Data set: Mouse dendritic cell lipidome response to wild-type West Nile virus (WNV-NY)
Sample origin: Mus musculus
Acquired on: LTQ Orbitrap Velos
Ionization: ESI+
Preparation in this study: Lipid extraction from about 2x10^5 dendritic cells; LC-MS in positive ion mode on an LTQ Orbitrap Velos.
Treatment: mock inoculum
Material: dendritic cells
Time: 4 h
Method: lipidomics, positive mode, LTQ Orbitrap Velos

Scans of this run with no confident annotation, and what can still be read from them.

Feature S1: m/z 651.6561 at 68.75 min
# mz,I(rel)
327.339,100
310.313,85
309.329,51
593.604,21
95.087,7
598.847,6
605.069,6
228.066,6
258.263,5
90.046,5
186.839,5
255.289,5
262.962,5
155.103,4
Formula candidates: C40H83N4O2+ 0.16. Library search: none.

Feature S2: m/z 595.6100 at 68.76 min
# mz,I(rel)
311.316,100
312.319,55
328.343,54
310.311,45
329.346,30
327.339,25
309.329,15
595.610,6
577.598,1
Best ion formula, uncertain: C38H77N2O2+. The selected precursor is its M+2 isotope peak.

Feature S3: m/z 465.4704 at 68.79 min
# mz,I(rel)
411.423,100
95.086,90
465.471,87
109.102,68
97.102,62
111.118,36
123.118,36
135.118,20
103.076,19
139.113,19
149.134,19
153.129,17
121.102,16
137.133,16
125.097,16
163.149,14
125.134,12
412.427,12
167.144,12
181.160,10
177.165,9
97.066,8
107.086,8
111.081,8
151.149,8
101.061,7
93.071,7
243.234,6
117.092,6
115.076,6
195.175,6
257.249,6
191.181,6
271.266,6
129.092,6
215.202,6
Formula candidates: C31H61O2+ 0.88. Assuming C31H61O2+: peaks explained: 411.423 C27H55O2+, 271.266 C17H35O2+, 257.249 C16H33O2+, 243.234 C15H31O2+, 215.202 C13H27O2+, 195.175 C13H23O+, 191.181 C14H23+, 181.160 C12H21O+, 177.165 C13H21+, 167.144 C11H19O+, 163.149 C12H19+, 153.129 C10H17O+, 151.149 C11H19+, 149.134 C11H17+, 139.113 C9H15O+, 137.133 C10H17+, 135.118 C10H15+, 129.092 C7H13O2+, 125.134 C9H17+, 125.097 C8H13O+, 123.118 C9H15+, 121.102 C9H13+, 117.092 C6H13O2+, 115.076 C6H11O2+, 111.118 C8H15+, 111.081 C7H11O+, 109.102 C8H13+, 107.086 C8H11+, 103.076 C5H11O2+, 101.061 C5H9O2+, 97.102 C7H13+, 97.066 C6H9O+, 95.086 C7H11+, 93.071 C7H9+. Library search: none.

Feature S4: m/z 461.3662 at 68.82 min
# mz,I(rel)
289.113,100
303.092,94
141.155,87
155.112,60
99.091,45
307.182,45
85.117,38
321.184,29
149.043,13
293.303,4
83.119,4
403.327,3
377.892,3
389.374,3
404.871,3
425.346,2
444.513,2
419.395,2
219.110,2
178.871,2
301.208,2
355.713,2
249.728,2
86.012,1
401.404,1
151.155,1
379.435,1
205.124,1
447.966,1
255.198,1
Best ion formula, uncertain: C29H49O4+. This scan alone may not settle the call. Some main peaks are unassigned, so the spectrum may be mixed.

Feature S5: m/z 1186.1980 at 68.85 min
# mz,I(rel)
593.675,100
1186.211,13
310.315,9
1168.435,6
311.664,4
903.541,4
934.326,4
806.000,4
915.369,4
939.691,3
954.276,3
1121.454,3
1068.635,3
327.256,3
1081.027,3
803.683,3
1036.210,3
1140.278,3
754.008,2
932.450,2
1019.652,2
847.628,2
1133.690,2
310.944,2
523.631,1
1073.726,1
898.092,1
Best ion formula, uncertain: C76H153N4O4+. This ion alone may not settle the call. Some main peaks are unassigned, so the spectrum may be mixed.

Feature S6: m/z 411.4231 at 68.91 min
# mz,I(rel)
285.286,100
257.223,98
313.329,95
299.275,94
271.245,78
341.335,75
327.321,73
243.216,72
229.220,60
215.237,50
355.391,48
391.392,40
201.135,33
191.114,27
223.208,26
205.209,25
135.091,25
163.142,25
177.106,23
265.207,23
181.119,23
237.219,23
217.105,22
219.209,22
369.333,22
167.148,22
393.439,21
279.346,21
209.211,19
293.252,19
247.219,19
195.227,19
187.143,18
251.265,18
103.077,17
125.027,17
Best ion formula, uncertain: C27H55O2+. This scan alone may not settle the call. Some main peaks are unassigned, so the spectrum may be mixed.

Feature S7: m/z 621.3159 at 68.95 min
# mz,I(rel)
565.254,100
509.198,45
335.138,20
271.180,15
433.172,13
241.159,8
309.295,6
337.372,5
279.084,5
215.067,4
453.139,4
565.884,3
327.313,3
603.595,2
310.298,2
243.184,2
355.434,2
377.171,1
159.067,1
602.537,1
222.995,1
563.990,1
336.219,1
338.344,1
Likely formula C33H50O7P2 ([M+H]+, ion C33H51O7P2+). Class: Benzene and substituted derivatives. This scan alone may not settle the call. Estimated probability 0.89.
Candidates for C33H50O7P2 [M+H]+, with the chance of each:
  CC(C)(C)c1ccc(OP2OCC3(CO2)COP(=O)(Oc2ccc(C(C)(C)C)cc2C(C)(C)C)OC3)c(C(C)(C)C)c1, p=29%
  CC(C)(C)c1ccc(OP2(=O)OCC3(CO2)COP(=O)(c2ccc(C(C)(C)C)cc2C(C)(C)C)OC3)c(C(C)(C)C)c1 (in silico), p=3%
  none of these, p=68%
Fragment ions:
  565.254: C29H43O7P2+
  433.172: C23H31O4P2+
  241.159: C10H26O4P+

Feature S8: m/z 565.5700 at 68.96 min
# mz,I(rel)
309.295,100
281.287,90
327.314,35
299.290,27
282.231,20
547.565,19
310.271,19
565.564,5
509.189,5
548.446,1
Composition C36H73N2O2+; not identified further. This scan alone may not settle the call. Some main peaks are unassigned, so the spectrum may be mixed.

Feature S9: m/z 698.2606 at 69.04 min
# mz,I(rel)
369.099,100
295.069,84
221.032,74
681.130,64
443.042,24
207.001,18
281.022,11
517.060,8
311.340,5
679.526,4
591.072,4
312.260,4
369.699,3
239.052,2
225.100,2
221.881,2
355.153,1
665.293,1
Reads as siloxane background ion. This scan alone may not settle the call. Estimated probability 0.93.

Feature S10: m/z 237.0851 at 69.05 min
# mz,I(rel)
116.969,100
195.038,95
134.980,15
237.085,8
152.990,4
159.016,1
Reads as calcium adduct ion (CaC8H21O3S+). Estimated probability 0.93.

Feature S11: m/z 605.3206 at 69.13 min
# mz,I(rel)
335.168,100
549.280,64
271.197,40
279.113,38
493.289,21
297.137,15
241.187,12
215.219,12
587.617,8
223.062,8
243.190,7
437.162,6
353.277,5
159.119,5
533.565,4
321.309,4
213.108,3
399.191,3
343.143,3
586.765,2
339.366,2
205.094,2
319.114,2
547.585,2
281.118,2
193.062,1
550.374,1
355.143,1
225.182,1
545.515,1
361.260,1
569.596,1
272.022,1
Likely formula C33H50O6P2 ([M+H]+, ion C33H51O6P2+). This scan alone may not settle the call. Estimated probability 0.76.
Candidates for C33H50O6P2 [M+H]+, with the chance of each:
  Bis (2,4-di-tert-butylphenyl) pentaerythritol diphosphite, CC(C)(C)c1ccc(OP2OCC3(CO2)COP(Oc2ccc(C(C)(C)C)cc2C(C)(C)C)OC3)c(C(C)(C)C)c1, p=30%
  CC(C)Cc1ccc(OP2OCC3(COP(Oc4ccc(C(C)(C)C)cc4CC(C)C)OC3)CO2)c(C(C)(C)C)c1, p=9%
  none of these, p=61%
Fragment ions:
  335.168: C22H23O3+
  159.119: C12H15+

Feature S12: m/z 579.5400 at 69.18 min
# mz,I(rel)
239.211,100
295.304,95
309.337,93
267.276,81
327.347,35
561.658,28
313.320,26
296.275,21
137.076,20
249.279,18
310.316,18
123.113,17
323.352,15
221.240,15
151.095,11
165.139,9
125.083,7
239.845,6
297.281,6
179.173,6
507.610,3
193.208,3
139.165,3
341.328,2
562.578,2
Composition C37H71O4+; not identified further. This scan alone may not settle the call.

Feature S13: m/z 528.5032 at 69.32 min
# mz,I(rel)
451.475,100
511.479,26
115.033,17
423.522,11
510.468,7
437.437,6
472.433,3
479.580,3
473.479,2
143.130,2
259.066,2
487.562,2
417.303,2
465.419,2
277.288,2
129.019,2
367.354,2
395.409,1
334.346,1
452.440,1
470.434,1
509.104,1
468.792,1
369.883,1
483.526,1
Best ion formula, uncertain: C32H66NO4+. This scan alone may not settle the call.

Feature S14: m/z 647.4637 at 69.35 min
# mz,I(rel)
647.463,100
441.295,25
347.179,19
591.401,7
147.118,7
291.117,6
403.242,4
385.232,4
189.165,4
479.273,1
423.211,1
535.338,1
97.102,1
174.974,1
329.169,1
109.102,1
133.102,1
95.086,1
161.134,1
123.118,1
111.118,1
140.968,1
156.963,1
[M+H]+ of C42H63O3P; a weak lead is Irgafos 168, CC(C)(C)c1ccc(OP(Oc2ccc(C(C)(C)C)cc2C(C)(C)C)Oc2ccc(C(C)(C)C)cc2C(C)(C)C)c(C(C)(C)C)c1 or something close to it. Class: Benzene and substituted derivatives. Estimated probability 0.60.
Candidates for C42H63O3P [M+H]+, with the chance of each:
  Irgafos 168, CC(C)(C)c1ccc(OP(Oc2ccc(C(C)(C)C)cc2C(C)(C)C)Oc2ccc(C(C)(C)C)cc2C(C)(C)C)c(C(C)(C)C)c1, p=32%
  tris(3,5-ditert-butylphenyl) phosphite, CC(C)(C)c1cc(OP(Oc2cc(C(C)(C)C)cc(C(C)(C)C)c2)Oc2cc(C(C)(C)C)cc(C(C)(C)C)c2)cc(C(C)(C)C)c1, p=4%
  none of these, p=64%
Fragment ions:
  647.463: C42H64O3P+ precursor
  591.401: C38H56O3P+
  479.273: C30H40O3P+
  423.211: C26H32O3P+
  403.242: C24H36O3P+
  347.179: C20H28O3P+
  291.117: C16H20O3P+
  189.165: C14H21+
  147.118: C11H15+

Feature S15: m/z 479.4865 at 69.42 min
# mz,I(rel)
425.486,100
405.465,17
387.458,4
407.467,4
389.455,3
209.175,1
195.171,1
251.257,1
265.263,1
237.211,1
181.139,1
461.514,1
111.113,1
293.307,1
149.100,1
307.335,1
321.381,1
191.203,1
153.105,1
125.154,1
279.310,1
Best ion formula, uncertain: C32H63O2+. This ion alone may not settle the call. Some main peaks are unassigned, so the spectrum may be mixed.

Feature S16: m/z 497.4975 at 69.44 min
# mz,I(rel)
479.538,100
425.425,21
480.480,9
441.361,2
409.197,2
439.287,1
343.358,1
Best ion formula, uncertain: C32H65O3+. This scan alone may not settle the call. Some main peaks are unassigned, so the spectrum may be mixed.
